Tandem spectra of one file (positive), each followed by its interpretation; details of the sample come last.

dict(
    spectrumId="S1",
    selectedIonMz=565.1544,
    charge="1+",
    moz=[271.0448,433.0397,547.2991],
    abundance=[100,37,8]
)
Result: Formula candidates: C26H29O14+, score 0.92. The first would be C26H28O14 as [M+H]+. Under C26H29O14+: fragment formulas: 433.0397 C19H13O12+, 271.0448 C11H11O8+. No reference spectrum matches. Elutes at 5590 s. CE 35.

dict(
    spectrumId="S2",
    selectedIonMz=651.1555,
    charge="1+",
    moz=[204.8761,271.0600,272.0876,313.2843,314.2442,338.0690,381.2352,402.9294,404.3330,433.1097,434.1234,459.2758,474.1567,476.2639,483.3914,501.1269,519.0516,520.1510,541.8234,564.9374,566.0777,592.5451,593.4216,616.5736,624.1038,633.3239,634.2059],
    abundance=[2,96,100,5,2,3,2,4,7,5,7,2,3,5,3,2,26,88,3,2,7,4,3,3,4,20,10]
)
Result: Ion formula C29H31O17+; adduct and structure open. This scan alone may not settle the call. Elutes at 5574 s. CE 35.

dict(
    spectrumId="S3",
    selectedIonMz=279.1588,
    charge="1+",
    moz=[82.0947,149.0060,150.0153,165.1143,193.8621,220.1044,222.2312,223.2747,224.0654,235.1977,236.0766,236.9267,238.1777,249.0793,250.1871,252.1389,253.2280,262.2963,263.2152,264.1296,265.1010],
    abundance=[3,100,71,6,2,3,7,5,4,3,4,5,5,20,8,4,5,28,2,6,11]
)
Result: Ion formula C16H23O4+; adduct and structure open. This scan alone may not settle the call. Much of the strong signal is not assigned to this ion. Elutes at 5668 s. CE 35.

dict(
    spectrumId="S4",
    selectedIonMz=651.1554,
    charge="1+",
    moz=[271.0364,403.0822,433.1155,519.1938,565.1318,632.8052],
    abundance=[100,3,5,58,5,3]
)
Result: Ion formula C29H31O17+; adduct and structure open. This scan alone may not settle the call. Elutes at 5584 s. CE 35.

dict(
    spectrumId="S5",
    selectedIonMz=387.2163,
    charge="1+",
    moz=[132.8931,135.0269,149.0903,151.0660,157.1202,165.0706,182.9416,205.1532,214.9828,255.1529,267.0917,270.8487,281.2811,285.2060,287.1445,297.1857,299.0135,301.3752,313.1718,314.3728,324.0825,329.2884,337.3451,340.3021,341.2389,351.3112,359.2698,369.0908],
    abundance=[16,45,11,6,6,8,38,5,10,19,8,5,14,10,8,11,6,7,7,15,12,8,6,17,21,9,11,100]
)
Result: Best ion formula, uncertain: C23H31O5+. This scan alone may not settle the call. Much of the strong signal is not assigned to this ion. Elutes at 5544 s. CE 35.

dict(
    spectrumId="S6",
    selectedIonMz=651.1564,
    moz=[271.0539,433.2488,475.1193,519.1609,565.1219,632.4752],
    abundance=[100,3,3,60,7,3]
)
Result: Ion formula C29H31O17+; adduct and structure open. This scan alone may not settle the call. Confidence 0.98. Elutes at 5654 s. CE 35.

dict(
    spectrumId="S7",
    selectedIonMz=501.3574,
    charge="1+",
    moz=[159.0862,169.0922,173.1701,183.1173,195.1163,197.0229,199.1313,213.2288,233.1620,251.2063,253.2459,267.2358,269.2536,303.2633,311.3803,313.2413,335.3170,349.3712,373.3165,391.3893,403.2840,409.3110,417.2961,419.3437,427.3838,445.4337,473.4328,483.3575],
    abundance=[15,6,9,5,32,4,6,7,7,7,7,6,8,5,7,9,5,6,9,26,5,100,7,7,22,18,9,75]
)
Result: Best ion formula, uncertain: C31H49O5+. Much of the strong signal is not assigned to this ion. Elutes at 5678 s. CE 35.

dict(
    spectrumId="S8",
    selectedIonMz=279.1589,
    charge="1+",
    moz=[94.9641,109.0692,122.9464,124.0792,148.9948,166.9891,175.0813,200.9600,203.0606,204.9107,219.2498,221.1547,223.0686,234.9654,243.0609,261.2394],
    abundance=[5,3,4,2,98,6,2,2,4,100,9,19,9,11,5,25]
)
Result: Best ion formula, uncertain: C16H23O4+. Much of the strong signal is not assigned to this ion. Elutes at 5655 s. CE 35.

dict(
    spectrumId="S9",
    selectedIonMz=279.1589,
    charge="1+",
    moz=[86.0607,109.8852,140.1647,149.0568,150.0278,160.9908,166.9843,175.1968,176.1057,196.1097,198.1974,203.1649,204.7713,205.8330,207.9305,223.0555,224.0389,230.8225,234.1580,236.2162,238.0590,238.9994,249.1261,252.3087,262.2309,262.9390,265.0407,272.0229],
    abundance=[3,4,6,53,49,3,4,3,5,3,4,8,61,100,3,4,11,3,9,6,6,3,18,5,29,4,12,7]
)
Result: Ion formula C16H23O4+; adduct and structure open. This scan alone may not settle the call. Much of the strong signal is not assigned to this ion. Elutes at 5679 s. CE 35.

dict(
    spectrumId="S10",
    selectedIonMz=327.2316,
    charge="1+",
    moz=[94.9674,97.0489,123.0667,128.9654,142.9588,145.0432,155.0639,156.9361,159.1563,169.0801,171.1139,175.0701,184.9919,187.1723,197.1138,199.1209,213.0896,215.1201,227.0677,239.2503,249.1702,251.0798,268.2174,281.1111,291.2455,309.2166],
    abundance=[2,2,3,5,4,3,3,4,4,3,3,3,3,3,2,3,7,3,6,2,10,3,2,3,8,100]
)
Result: Best ion formula, uncertain: C22H31O2+. The spectrum may be mixed. Elutes at 5502 s. CE 35.

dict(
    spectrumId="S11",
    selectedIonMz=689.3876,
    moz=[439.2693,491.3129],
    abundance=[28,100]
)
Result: Formula candidates: C36H58NaO11+, score 0.64. The first would be C36H58O11 as [M+Na]+. Under C36H58NaO11+: fragments: 491.3129 C30H44NaO4+, 439.2693 C24H39O7+. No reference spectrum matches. Elutes at 5544 s. CE 35.

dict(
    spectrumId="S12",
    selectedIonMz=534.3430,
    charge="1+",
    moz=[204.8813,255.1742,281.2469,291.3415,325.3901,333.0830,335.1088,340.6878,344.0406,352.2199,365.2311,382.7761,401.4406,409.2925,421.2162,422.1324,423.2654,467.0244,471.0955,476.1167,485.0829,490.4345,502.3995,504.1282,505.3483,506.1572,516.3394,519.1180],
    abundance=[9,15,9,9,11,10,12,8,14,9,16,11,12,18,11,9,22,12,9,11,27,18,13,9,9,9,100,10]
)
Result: Best ion formula, uncertain: C30H48NO7+. Elutes at 5584 s. CE 35.

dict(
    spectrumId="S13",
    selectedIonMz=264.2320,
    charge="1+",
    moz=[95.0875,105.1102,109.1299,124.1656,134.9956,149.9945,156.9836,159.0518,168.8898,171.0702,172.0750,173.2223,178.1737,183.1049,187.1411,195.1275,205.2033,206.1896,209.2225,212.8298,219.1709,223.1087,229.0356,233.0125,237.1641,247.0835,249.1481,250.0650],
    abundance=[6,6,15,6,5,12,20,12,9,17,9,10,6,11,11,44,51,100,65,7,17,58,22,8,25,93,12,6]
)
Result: Best ion formula, uncertain: C17H30NO+. Much of the strong signal is not assigned to this ion. Elutes at 5528 s. CE 35.

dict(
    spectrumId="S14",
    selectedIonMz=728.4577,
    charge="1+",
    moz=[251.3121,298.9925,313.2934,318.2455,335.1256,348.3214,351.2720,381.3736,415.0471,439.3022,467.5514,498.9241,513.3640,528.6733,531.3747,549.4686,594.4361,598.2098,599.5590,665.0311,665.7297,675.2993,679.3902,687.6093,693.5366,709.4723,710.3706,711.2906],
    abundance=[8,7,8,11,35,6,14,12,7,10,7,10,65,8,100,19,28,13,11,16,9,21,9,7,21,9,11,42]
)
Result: Best ion formula, uncertain: C38H66NO12+. Elutes at 5575 s. CE 35.

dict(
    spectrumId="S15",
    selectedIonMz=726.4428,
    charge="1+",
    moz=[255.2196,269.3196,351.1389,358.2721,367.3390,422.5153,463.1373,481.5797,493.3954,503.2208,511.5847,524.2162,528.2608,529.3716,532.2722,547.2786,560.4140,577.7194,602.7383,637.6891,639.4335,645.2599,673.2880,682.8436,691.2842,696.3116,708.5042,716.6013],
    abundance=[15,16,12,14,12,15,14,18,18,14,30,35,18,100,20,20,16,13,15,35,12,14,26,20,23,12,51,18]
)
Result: Best ion formula, uncertain: C38H64NO12+. This scan alone may not settle the call. Much of the strong signal is not assigned to this ion. Elutes at 5604 s. CE 35.

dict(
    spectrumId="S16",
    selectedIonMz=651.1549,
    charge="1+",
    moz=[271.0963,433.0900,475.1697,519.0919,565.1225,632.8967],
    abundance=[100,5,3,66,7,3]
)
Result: Ion formula C29H31O17+; adduct and structure open. This scan alone may not settle the call. Confidence 0.98. Elutes at 5518 s. CE 35.
Peak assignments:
- m/z 519.0919 C27H19O11+
- m/z 271.0963 C16H15O4+

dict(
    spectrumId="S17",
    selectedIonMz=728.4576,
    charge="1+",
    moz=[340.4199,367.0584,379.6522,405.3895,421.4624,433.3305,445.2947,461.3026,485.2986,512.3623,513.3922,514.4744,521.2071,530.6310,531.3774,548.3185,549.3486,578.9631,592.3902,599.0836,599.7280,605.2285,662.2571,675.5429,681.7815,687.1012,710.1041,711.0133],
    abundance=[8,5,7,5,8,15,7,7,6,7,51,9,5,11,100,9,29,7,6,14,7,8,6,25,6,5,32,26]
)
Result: Best ion formula, uncertain: C38H66NO12+. Confidence 0.50. Elutes at 5608 s. CE 35.
Peak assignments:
- m/z 513.3922 C33H53O4+
- m/z 445.2947 C27H41O5+
- m/z 433.3305 C27H45O4+

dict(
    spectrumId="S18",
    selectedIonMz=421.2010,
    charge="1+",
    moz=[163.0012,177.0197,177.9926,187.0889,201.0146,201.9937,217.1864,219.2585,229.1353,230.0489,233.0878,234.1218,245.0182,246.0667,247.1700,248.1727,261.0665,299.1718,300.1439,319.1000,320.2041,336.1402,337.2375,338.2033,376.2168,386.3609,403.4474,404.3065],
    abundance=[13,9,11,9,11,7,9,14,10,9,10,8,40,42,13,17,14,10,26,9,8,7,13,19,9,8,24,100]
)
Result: Best ion formula, uncertain: C26H29O5+. This scan alone may not settle the call. Much of the strong signal is not assigned to this ion. Elutes at 5683 s. CE 35.

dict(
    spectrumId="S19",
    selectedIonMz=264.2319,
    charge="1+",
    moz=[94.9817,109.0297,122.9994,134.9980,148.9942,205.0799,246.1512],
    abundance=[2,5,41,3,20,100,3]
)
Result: Ion formula C17H30NO+; adduct and structure open. This scan alone may not settle the call. Much of the strong signal is not assigned to this ion. Elutes at 5550 s. CE 35.

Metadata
Listed for the study as a whole: Petroselinum crispum, blank sample
Instrument: LTQ-FT (Thermo Fisher Scientific)
This injection: tissue: shoot; treatment: greenhouse grown, 34S labeled; cultivar: Paramount; organism: Petroselinum crispum
Study: LC-MS analysis of parsley
